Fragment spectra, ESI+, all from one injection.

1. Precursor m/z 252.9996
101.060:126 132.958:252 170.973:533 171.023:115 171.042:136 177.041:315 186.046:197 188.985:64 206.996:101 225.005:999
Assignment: Precursor loses CO to 225.005, CH2O2 to 206.996. Retention time: 1.7 min.

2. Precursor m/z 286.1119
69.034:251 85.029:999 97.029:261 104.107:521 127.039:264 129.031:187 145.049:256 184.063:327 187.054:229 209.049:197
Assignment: Peaks explained: 145.049 C6H9O4+, 127.039 C6H7O3+, 97.029 C5H5O2+, 85.029 C4H5O2+, 69.034 C4H5O+. Ion formula probably C9H20NO9+. Estimated probability 0.81. Retention time: 1.7 min.

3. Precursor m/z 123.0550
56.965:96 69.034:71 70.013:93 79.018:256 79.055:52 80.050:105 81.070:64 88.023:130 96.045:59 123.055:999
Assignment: Main product ions: 96.045 C5H6NO+, 80.050 C5H6N+, 79.018 C5H3O+, 69.034 C4H5O+. C6H6N2O, seen as [M+H]+; assigned to Nicotinamide, NC(=O)c1cccnc1. Retention time: 1.7 min.

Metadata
The study covers: Bacteria, Fungi
Acquired on: Q Exactive Plus
Study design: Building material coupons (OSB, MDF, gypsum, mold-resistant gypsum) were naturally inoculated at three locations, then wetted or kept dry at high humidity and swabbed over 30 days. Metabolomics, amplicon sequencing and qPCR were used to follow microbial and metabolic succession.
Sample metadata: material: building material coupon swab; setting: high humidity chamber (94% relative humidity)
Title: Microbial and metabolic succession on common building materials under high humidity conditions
